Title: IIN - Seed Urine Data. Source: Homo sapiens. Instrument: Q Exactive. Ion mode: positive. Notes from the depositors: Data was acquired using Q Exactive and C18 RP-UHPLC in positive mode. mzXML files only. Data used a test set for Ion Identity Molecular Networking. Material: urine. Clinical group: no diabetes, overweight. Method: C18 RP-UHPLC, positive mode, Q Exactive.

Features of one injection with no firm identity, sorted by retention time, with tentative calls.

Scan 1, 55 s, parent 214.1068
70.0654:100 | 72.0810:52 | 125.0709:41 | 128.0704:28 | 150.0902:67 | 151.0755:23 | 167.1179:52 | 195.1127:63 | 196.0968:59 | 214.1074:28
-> C10H16NO4+; most likely C10H15NO4 as [M+H]+. No structure assigned. (p = 0.77).
Fragment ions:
  70.0654 = C4H8N+ (loss of C6H8O4)
  72.0810 = C4H10N+ (loss of C6H6O4)
  128.0704 = C6H10NO2+ (loss of C4H6O2)
  151.0755 = C9H11O2+ (loss of CH5NO2)
  196.0968 = C10H14NO3+ (loss of H2O)
  214.1074 = precursor

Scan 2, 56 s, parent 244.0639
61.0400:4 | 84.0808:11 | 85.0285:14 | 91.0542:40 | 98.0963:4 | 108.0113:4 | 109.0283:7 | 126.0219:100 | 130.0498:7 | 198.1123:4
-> Tentatively phenylacetyltaurine, O=C(Cc1ccccc1)NCCS(=O)(=O)O (C10H13NO4S, [M+H]+). (p = 0.57).
Fragment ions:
  84.0808 = C5H10N+ (loss of C5H4O4S)
  85.0285 = C4H5O2+ (loss of C6H9NO2S)
  91.0542 = C7H7+ (loss of C3H7NO4S)
  98.0963 = C6H12N+ (loss of C4H2O4S)
  109.0283 = C6H5O2+ (loss of C4H9NO2S)
  126.0219 = C2H8NO3S+ (loss of C8H6O)
  130.0498 = C5H8NO3+ (loss of C5H6OS)
Structure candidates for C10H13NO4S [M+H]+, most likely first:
  phenylacetyltaurine, O=C(Cc1ccccc1)NCCS(=O)(=O)O (0.57)
  none of these (0.43)

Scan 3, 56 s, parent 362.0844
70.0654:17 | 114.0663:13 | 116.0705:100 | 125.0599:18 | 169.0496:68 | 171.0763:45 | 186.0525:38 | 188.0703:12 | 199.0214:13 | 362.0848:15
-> C15H17NNaO8+; most likely C15H17NO8 as [M+Na]+. No structure assigned. This ion alone may not settle the call. (p = 0.90).
Fragment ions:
  70.0654 = C4H8N+
  116.0705 = C5H10NO2+
  125.0599 = C7H9O2+
  169.0496 = C8H9O4+ (loss of C7H8NNaO4)
  186.0525 = C9H9NNaO2+ (loss of C6H8O6)
  188.0703 = C11H10NO2+ (loss of C4H7NaO6)
  199.0214 = C6H8NaO6+ (loss of C9H9NO2)
  362.0848 = precursor

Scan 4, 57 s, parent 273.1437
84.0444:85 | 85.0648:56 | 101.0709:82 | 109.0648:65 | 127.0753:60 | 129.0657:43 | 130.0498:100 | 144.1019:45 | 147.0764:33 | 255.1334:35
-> C12H21N2O5+; most likely C12H20N2O5 as [M+H]+. No structure assigned. Class: Carboxylic acids and derivatives. (p = 0.84).
Fragment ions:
  84.0444 = C4H6NO+ (loss of C8H15NO4)
  85.0648 = C5H9O+ (loss of C7H12N2O4)
  101.0709 = C4H9N2O+ (loss of C8H12O4)
  109.0648 = C7H9O+ (loss of C5H12N2O4)
  127.0753 = C7H11O2+ (loss of C5H10N2O3)
  129.0657 = C5H9N2O2+ (loss of C7H12O3)
  130.0498 = C5H8NO3+ (loss of C7H13NO2)
  144.1019 = C7H14NO2+ (loss of C5H7NO3)
  147.0764 = C5H11N2O3+ (loss of C7H10O2)
  255.1334 = C12H19N2O4+ (loss of H2O)

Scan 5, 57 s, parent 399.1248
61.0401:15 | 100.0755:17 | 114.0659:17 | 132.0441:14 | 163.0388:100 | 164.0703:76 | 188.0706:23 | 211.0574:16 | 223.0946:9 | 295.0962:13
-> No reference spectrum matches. No confident formula. Small ions: 114.0659 C4H8N3O+, 100.0755 C5H10NO+.

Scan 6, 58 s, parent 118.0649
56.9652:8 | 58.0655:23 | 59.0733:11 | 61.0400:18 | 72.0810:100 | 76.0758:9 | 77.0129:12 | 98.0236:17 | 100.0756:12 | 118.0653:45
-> Ion formula probably C8H8N+.

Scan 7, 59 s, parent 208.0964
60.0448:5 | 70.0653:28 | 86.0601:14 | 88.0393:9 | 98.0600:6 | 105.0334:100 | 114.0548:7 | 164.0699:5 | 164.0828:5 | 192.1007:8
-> Ion formula probably C11H14NO3+. (p = 0.78).
Fragment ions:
  60.0448 = C2H6NO+ (loss of C9H8O2)
  70.0653 = C4H8N+ (loss of C7H6O3)
  86.0601 = C4H8NO+ (loss of C7H6O2)
  88.0393 = C3H6NO2+ (loss of C8H8O)
  98.0600 = C5H8NO+ (loss of C6H6O2)
  105.0334 = C7H5O+ (loss of C4H9NO2)
  114.0548 = C5H8NO2+ (loss of C6H6O)
  164.0699 = C9H10NO2+ (loss of C2H4O)

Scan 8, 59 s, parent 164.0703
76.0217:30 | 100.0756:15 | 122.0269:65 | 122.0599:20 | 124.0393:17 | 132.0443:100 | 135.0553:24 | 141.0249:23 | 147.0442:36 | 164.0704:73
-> C9H10NO2+; most likely C9H9NO2 as [M+H]+. No structure assigned. (p = 0.72).
Fragment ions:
  122.0599 = C7H8NO+ (loss of C2H2O)
  124.0393 = C6H6NO2+ (loss of C3H4)
  132.0443 = C8H6NO+ (loss of CH4O)
  147.0442 = C9H7O2+ (loss of NH3)
  164.0704 = precursor

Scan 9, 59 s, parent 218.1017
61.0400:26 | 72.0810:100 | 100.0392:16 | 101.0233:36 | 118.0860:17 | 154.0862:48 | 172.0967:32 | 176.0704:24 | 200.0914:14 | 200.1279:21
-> Tentatively 2-(3-carboxypropanoylamino)-3-methylbutanoic acid, CC(C)C(NC(=O)CCC(=O)O)C(=O)O (C9H15NO5, [M+H]+). Class: Carboxylic acids and derivatives. (p = 0.67).
Fragment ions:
  72.0810 = C4H10N+ (loss of C5H6O5)
  100.0392 = C4H6NO2+ (loss of C5H10O3)
  101.0233 = C4H5O3+ (loss of C5H11NO2)
  118.0860 = C5H12NO2+ (loss of C4H4O3)
  154.0862 = C8H12NO2+ (loss of CH2O2 + H2O)
  172.0967 = C8H14NO3+ (loss of CH2O2)
  200.0914 = C9H14NO4+ (loss of H2O)
Structure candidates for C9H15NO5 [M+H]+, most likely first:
  2-(3-carboxypropanoylamino)-3-methylbutanoic acid, CC(C)C(NC(=O)CCC(=O)O)C(=O)O (0.67)
  N-(3-carboxypropanoyl)-norvaline, CCCC(NC(=O)CCC(=O)O)C(=O)O (0.04)
  none of these (0.29)

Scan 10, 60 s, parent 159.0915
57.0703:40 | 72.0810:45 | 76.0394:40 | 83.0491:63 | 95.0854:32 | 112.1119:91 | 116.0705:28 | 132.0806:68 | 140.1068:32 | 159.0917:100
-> The ion is C10H11N2+. A better scan would help confirm this.

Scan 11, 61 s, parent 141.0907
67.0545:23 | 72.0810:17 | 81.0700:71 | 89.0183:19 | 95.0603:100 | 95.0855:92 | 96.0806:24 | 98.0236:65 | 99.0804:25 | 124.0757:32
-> C8H13O2+; most likely C8H12O2 as [M+H]+. No structure assigned.

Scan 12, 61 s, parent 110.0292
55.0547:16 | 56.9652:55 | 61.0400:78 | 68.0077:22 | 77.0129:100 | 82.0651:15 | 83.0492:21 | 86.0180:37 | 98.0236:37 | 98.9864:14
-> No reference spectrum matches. No confident formula.

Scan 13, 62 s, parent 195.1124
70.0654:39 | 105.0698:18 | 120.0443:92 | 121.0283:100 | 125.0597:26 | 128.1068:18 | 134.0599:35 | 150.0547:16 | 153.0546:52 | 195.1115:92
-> C10H15N2O2+; most likely C10H14N2O2 as [M+H]+. No structure assigned. (p = 0.90).
Fragment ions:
  70.0654 = C4H8N+ (loss of C6H7NO2)
  105.0698 = C8H9+ (loss of C2H6N2O2)
  120.0443 = C7H6NO+ (loss of C3H9NO)
  121.0283 = C7H5O2+ (loss of C3H10N2)
  125.0597 = C7H9O2+ (loss of C3H6N2)
  128.1068 = C7H14NO+ (loss of C3HNO)
  134.0599 = C8H8NO+ (loss of C2H7NO)
  150.0547 = C8H8NO2+ (loss of C2H7N)
  195.1115 = precursor

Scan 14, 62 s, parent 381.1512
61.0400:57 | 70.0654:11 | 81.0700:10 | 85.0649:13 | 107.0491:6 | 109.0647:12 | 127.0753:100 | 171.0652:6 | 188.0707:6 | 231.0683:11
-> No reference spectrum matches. Ranked ion formulas (unconfirmed): C14H25N2O10+, score 0.11. Small ions: 127.0753 C7H11O2+, 109.0647 C7H9O+, 107.0491 C7H7O+, 85.0649 C5H9O+, 81.0700 C6H9+, 70.0654 C4H8N+.

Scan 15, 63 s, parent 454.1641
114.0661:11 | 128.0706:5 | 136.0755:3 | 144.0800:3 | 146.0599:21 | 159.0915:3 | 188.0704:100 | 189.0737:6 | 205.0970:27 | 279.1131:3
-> Ion formula probably C19H25N4O9+. What was isolated is the M+1 isotope of that ion. (p = 0.66)

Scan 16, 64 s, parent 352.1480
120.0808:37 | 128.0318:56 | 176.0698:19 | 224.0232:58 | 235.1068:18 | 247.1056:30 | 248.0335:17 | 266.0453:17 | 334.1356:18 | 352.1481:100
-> C14H23N3NaO6+; most likely C14H23N3O6 as [M+Na]+. No structure assigned. (p = 0.90).
Fragment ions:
  120.0808 = C8H10N+
  128.0318 = C3H7NNaO3+
  176.0698 = C10H10NO2+ (loss of C4H13N2NaO4)
  235.1068 = C12H15N2O3+ (loss of C2H8NNaO3)
  247.1056 = C11H16N2NaO3+ (loss of C3H7NO3)
  334.1356 = C14H21N3NaO5+ (loss of H2O)
  352.1481 = precursor

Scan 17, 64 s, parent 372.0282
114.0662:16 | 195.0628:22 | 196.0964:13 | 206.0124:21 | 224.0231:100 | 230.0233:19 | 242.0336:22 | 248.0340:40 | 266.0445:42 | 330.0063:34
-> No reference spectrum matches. No confident formula. Small ions: 114.0662 C4H8N3O+.

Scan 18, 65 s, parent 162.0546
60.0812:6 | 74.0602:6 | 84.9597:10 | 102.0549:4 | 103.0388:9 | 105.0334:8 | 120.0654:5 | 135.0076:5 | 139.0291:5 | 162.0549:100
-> Ion formula probably C9H8NO2+.

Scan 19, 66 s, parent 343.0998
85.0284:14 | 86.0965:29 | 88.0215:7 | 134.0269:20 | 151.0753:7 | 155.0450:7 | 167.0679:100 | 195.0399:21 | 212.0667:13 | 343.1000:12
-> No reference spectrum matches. No confident formula. Precursor loses C6H8O6 to 167.0679. Small ions: 155.0450 C6H7N2O3+, 86.0965 C5H12N+, 85.0284 C4H5O2+. Possible markers: 86.0965 (leucine or isoleucine immonium).

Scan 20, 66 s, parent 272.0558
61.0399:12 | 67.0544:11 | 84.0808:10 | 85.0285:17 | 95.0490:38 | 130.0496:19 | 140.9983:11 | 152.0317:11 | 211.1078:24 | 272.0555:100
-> C9H15NNaO5S+; most likely C9H15NO5S as [M+Na]+. No structure assigned. A better scan would help confirm this. (p = 0.75).
Fragment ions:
  67.0544 = C5H7+
  84.0808 = C5H10N+ (loss of C4H5NaO5S)
  85.0285 = C4H5O2+ (loss of C5H10NNaO3S)
  95.0490 = C6H7O+ (loss of C3H8NNaO4S)
  130.0496 = C5H8NO3+ (loss of C4H7NaO2S)
  140.9983 = C4H6NaO2S+ (loss of C5H9NO3)
  152.0317 = C5H7NNaO3+ (loss of C4H8O2S)
  272.0555 = precursor

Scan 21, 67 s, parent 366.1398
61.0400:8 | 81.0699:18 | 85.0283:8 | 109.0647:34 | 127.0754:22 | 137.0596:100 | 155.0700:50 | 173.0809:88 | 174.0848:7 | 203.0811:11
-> C14H24NO10+; most likely C14H20O10 as [M+NH4]+. No structure assigned. (p = 0.76).
Fragment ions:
  81.0699 = C6H9+
  85.0283 = C4H5O2+
  109.0647 = C7H9O+
  127.0754 = C7H11O2+
  137.0596 = C8H9O2+
  155.0700 = C8H11O3+
  173.0809 = C8H13O4+ (loss of C6H11NO6)

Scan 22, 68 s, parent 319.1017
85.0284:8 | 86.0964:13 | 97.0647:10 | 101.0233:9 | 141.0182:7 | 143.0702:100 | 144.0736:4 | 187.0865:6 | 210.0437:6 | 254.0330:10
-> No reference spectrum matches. No confident formula. Precursor loses C6H8O6 to 143.0702. Small ions: 143.0702 C7H11O3+, 101.0233 C4H5O3+, 97.0647 C6H9O+, 86.0964 C5H12N+, 85.0284 C4H5O2+.

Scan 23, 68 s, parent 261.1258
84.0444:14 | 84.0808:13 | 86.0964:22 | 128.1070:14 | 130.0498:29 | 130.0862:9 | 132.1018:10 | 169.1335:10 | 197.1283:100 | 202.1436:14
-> C11H21N2O3S+; most likely C11H20N2O3S as [M+H]+. No structure assigned. (p = 0.72).
Fragment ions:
  84.0444 = C4H6NO+ (loss of C7H15NO2S)
  84.0808 = C5H10N+ (loss of C6H11NO3S)
  86.0964 = C5H12N+ (loss of C6H9NO3S)
  128.1070 = C7H14NO+ (loss of C4H7NO2S)
  130.0498 = C5H8NO3+ (loss of C6H13NS)
  130.0862 = C6H12NO2+ (loss of C5H9NOS)
  132.1018 = C6H14NO2+ (loss of C5H7NOS)
  169.1335 = C9H17N2O+ (loss of C2H4O2S)
  197.1283 = C10H17N2O2+ (loss of CH4OS)
  202.1436 = C10H20NO3+ (loss of CHNS)

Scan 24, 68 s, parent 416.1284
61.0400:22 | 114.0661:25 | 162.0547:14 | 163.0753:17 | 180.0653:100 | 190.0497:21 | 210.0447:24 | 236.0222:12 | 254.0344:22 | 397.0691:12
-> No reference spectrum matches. No confident formula. Small ions: 114.0661 C4H8N3O+.

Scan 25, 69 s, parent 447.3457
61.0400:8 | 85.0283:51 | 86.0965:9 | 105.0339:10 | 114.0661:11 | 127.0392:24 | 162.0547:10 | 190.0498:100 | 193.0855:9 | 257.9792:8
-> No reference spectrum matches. No confident formula. Small ions: 127.0392 C6H7O3+, 114.0661 C4H8N3O+, 86.0965 C5H12N+, 85.0283 C4H5O2+.

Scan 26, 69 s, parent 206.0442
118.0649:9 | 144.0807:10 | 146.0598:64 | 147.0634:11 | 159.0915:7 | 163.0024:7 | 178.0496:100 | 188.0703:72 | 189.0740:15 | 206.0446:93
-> [M+H]+ of C10H7NO4, probably xanthurenic acid, O=C(O)c1cc(O)c2cccc(O)c2n1. Class: Quinolines and derivatives. (p = 0.73).
Fragment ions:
  118.0649 = C8H8N+ (loss of C2O4)
  178.0496 = C9H8NO3+ (loss of CO)
  206.0446 = precursor
Structure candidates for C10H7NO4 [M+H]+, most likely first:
  xanthurenic acid, O=C(O)c1cc(O)c2cccc(O)c2n1 (0.73)
  none of these (0.27)

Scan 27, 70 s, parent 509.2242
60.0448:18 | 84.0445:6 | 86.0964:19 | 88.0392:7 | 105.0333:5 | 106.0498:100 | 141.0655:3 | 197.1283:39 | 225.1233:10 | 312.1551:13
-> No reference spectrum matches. No confident formula. Small ions: 106.0498 C3H8NO3+, 88.0392 C3H6NO2+, 86.0964 C5H12N+, 84.0445 C4H6NO+, 60.0448 C2H6NO+. Possible markers: 86.0964 (leucine or isoleucine immonium).

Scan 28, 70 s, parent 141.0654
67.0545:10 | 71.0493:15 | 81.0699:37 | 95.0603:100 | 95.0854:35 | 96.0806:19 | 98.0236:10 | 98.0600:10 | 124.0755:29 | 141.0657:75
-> C6H9N2O2+; most likely C6H8N2O2 as [M+H]+. No structure assigned. (p = 0.90).
Fragment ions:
  67.0545 = C5H7+ (loss of CH2N2O2)
  71.0493 = C4H7O+ (loss of C2H2N2O)
  95.0603 = C5H7N2+ (loss of CH2O2)
  98.0236 = C4H4NO2+ (loss of C2H5N)
  98.0600 = C5H8NO+ (loss of HNCO)
  141.0657 = precursor

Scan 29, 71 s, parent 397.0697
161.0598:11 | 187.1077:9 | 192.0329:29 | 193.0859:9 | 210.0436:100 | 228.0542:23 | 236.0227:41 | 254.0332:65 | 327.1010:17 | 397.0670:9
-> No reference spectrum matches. Ranked ion formulas (unconfirmed): C16H17N2O8S+, score 0.63. Top candidate: [M+H]+ of C16H16N2O8S. Assuming C16H17N2O8S+: fragment formulas: 254.0332 C7H12NO7S+, 236.0227 C7H10NO6S+, 210.0436 C6H12NO5S+, 193.0859 C11H13O3+, 192.0329 C6H10NO4S+, 161.0598 C10H9O2+.

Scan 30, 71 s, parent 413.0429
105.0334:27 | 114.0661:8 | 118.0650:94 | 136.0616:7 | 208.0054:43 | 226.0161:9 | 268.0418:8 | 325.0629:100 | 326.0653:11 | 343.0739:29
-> Reads as iron adduct ion (FeC18H17N2O6+). (p = 0.65)

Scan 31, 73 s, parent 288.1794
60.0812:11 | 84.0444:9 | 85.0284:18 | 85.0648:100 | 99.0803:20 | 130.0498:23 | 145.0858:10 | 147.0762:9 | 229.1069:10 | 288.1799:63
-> C14H26NO5+; most likely C14H25NO5 as [M+H]+. No structure assigned. (p = 0.89).
Fragment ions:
  60.0812 = C3H10N+
  84.0444 = C4H6NO+
  85.0284 = C4H5O2+
  85.0648 = C5H9O+
  99.0803 = C6H11O+ (loss of C8H15NO4)
  130.0498 = C5H8NO3+ (loss of C9H18O2)
  145.0858 = C7H13O3+ (loss of C7H13NO2)
  229.1069 = C11H17O5+ (loss of C3H9N)
  288.1799 = precursor
Structure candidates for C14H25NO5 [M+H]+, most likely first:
  C[N+](C)(C)CC(CC(=O)[O-])OC(=O)CC1CCCCO1 (in silico) (0.09)
  none of these (0.91)

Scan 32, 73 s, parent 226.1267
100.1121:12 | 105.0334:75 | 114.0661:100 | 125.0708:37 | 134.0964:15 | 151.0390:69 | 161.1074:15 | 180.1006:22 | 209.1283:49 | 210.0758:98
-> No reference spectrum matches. No confident formula. Small ions: 134.0964 C9H12N+, 114.0661 C4H8N3O+, 100.1121 C6H14N+.

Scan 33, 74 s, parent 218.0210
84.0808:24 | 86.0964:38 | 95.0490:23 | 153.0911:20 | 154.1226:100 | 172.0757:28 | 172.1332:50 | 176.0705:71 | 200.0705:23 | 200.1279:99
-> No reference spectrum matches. No confident formula. Small ions: 95.0490 C6H7O+.

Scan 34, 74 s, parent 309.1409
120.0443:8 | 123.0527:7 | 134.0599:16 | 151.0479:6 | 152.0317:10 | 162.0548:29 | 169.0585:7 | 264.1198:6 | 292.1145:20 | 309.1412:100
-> Ion formula probably C13H22N2NaO5+. Class: Carboxylic acids and derivatives. (p = 0.61).
Fragment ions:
  120.0443 = C7H6NO+ (loss of C6H16NNaO4)
  123.0527 = C4H8N2NaO+ (loss of C9H14O4)
  134.0599 = C8H8NO+ (loss of C5H14NNaO4)
  151.0479 = C5H8N2NaO2+ (loss of C8H14O3)
  152.0317 = C5H7NNaO3+ (loss of C8H15NO2)
  162.0548 = C9H8NO2+ (loss of C4H14NNaO3)
  169.0585 = C5H10N2NaO3+ (loss of C8H12O2)
  264.1198 = C12H19NNaO4+ (loss of CH3NO)
  292.1145 = C13H19NNaO5+ (loss of NH3)
  309.1412 = precursor
